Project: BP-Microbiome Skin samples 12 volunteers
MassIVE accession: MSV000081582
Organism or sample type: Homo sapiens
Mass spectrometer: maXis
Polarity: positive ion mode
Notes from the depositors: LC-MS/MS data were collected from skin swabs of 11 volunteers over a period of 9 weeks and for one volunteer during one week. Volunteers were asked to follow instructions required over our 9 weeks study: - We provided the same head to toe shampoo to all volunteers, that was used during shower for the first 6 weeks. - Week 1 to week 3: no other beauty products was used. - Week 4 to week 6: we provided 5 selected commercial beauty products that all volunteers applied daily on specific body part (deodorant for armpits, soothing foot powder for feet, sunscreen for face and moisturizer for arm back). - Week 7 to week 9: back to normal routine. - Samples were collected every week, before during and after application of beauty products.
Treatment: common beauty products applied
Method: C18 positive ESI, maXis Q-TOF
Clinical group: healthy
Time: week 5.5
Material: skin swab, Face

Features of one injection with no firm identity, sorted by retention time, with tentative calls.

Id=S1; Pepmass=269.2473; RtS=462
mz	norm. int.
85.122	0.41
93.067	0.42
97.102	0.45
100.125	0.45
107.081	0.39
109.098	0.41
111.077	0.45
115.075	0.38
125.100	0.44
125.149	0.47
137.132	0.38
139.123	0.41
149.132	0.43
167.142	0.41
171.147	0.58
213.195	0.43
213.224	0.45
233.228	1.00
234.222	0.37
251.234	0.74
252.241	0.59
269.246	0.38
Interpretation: The ion is C17H33O2+. Much of the strong signal is not assigned to this ion.

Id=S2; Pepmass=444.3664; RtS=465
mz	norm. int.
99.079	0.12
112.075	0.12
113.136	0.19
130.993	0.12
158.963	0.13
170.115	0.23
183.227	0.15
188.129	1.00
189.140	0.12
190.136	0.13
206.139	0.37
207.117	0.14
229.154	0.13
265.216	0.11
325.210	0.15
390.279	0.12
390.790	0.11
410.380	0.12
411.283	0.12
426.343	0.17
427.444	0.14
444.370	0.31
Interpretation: Tentative composition C25H50NO5+. This scan alone may not settle the call.

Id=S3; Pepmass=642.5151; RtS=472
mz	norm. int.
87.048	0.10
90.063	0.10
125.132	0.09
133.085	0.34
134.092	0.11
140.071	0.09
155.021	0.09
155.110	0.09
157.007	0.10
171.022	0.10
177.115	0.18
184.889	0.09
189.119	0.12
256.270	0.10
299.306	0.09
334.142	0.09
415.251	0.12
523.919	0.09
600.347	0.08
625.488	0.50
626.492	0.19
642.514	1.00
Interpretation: Tentative composition C33H72NO10+. This scan alone may not settle the call.

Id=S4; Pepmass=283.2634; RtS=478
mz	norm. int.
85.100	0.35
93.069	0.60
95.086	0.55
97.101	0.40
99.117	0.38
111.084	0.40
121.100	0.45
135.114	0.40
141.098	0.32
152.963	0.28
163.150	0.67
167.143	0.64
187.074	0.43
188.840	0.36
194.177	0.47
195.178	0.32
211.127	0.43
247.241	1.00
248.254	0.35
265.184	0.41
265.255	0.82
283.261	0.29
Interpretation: The ion is C18H35O2+. Much of the strong signal is not assigned to this ion.

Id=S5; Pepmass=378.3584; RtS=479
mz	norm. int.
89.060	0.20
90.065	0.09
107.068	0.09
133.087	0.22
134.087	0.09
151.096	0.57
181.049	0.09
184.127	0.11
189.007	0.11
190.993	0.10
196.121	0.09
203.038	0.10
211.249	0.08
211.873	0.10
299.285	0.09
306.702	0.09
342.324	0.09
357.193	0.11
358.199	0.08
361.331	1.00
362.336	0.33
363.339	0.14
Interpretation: Ion C21H48NO4+, likely [M+NH4]+ of C21H44O4; structure open. This scan alone may not settle the call. Estimated probability 0.70.
Candidates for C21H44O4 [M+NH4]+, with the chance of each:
0.28 2-[2-(2-pentadecoxyethoxy)ethoxy]ethanol, CCCCCCCCCCCCCCCOCCOCCOCCO
0.72 other
Fragment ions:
151.096: C6H15O4+
361.331: C21H45O4+ (loss of NH3)

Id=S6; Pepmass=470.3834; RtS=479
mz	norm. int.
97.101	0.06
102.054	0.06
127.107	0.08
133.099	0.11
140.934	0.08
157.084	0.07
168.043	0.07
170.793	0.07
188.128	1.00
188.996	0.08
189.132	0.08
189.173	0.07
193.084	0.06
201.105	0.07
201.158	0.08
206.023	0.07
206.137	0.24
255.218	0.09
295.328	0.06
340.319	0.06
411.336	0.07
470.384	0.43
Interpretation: Ion C27H52NO5+, likely [M+H]+ of C27H51NO5; structure open. This scan alone may not settle the call. Estimated probability 0.89.
Fragment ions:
97.101: C7H13+
102.054: C4H8NO2+
157.084: C8H13O3+
188.128: C9H18NO3+
193.084: C11H13O3+
206.137: C9H20NO4+
340.319: C21H42NO2+
470.384: precursor

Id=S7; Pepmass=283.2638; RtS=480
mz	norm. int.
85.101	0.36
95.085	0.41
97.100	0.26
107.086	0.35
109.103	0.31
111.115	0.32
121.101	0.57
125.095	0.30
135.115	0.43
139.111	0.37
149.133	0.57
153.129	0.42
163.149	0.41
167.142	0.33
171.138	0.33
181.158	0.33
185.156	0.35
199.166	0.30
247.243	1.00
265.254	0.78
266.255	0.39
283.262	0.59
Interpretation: Ion C18H35O2+, likely [M+H]+ of C18H34O2; structure open. Estimated probability 0.81.
Fragment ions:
85.101: C6H13+
95.085: C7H11+
97.100: C7H13+
107.086: C8H11+
121.101: C9H13+
125.095: C8H13O+
139.111: C9H15O+
149.133: C11H17+
167.142: C11H19O+
171.138: C10H19O2+
181.158: C12H21O+
247.243: C18H31+ (loss of 2 H2O)
265.254: C18H33O+ (loss of H2O)
283.262: precursor

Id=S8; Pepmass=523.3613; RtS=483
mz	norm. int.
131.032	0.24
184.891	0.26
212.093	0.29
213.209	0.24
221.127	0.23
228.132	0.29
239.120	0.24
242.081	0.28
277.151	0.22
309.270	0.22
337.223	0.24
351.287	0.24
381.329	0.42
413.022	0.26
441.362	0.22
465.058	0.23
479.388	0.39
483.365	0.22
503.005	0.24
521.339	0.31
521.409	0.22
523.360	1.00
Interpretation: The ion is C28H52NaO7+. This ion alone may not settle the call. Much of the strong signal is not assigned to this ion.

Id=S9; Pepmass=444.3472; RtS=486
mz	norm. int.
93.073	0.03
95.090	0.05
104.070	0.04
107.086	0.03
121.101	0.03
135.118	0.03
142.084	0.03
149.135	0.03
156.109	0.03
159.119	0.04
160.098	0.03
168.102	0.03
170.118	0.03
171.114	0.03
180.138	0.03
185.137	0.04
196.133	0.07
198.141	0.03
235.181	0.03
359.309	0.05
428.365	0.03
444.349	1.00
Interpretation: Tentative composition C28H46NO3+.

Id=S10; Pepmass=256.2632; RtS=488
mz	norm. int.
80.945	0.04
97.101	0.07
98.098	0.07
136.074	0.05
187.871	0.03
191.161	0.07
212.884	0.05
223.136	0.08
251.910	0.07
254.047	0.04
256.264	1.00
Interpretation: Tentative composition C16H34NO+. This scan alone may not settle the call.

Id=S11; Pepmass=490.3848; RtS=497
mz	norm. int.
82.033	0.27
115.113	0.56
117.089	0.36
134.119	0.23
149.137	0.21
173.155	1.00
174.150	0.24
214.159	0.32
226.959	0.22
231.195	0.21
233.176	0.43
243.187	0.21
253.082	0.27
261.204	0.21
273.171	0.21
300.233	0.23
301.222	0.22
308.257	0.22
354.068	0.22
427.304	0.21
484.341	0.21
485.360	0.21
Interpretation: Small ions: 174.150 C9H20NO2+, 173.155 C10H21O2+, 115.113 C7H15O+.

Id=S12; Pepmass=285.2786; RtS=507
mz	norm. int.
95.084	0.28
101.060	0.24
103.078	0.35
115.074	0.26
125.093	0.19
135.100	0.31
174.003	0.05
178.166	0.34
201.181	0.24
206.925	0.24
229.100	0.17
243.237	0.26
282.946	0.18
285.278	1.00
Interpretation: The ion is C18H37O2+. This scan alone may not settle the call. Much of the strong signal is not assigned to this ion.

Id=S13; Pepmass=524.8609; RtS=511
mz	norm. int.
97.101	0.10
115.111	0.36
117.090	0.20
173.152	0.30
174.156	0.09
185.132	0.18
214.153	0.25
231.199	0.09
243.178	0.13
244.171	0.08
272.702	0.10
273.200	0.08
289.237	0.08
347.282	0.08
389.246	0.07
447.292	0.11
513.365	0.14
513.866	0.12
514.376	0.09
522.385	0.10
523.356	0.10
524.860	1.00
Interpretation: Small ions: 97.101 C7H13+.

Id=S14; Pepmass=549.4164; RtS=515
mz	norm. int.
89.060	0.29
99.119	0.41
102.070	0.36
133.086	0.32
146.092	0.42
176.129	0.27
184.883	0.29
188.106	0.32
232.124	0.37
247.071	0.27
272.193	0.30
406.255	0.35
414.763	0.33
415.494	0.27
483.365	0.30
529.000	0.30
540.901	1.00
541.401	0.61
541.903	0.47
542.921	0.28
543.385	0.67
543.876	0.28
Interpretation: Small ions: 89.060 C4H9O2+. Often a marker: 89.060 (polyethylene glycol unit); isomers are possible.

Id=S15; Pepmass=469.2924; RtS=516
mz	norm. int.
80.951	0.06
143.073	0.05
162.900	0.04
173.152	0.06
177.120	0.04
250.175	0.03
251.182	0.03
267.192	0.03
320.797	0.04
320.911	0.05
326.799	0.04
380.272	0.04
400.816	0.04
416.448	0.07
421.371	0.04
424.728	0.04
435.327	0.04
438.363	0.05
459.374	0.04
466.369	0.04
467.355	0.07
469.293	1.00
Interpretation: Tentative composition C27H42NaO5+. This ion alone may not settle the call.

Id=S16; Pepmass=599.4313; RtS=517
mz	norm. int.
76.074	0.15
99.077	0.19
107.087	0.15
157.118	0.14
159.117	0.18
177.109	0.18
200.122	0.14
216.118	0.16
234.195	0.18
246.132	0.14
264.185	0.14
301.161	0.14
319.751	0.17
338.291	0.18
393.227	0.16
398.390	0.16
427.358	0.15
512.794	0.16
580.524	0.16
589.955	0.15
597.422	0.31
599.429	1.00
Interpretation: Tentative composition C35H60NaO6+. This ion alone may not settle the call. Much of the strong signal is not assigned to this ion.

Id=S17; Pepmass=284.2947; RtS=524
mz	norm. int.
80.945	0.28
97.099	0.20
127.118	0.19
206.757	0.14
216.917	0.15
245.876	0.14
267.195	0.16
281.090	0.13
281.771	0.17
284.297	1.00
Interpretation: Tentative composition C18H38NO+.

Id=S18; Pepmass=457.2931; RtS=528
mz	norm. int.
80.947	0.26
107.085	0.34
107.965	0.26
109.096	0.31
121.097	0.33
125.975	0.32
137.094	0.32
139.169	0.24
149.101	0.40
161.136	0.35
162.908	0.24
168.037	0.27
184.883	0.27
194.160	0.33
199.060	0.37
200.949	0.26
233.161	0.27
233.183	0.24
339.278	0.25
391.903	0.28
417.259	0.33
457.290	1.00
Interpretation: Tentative composition C26H42NaO5+. This ion alone may not settle the call. Much of the strong signal is not assigned to this ion.

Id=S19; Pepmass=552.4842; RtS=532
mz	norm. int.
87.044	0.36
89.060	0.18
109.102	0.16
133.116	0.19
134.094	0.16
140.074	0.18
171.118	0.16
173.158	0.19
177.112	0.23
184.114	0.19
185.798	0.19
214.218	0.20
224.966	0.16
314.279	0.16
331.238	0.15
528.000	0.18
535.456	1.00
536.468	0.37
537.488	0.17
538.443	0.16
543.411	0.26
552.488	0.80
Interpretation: Tentative composition C30H66NO7+. This scan alone may not settle the call.

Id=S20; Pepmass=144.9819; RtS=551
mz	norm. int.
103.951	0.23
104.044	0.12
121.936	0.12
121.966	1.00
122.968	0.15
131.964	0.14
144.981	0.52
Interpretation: Likely inorganic or metal-containing ion. Estimated probability 0.80.

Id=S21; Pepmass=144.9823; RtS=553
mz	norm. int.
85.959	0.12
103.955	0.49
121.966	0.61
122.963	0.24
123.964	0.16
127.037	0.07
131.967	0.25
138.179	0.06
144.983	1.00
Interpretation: Tentative composition C5H2N2NaS+. This scan alone may not settle the call. Much of the strong signal is not assigned to this ion.

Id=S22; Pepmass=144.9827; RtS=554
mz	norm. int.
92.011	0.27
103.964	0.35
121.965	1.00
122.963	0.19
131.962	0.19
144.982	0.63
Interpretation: Tentative composition C5H2N2NaS+. This scan alone may not settle the call. Much of the strong signal is not assigned to this ion.
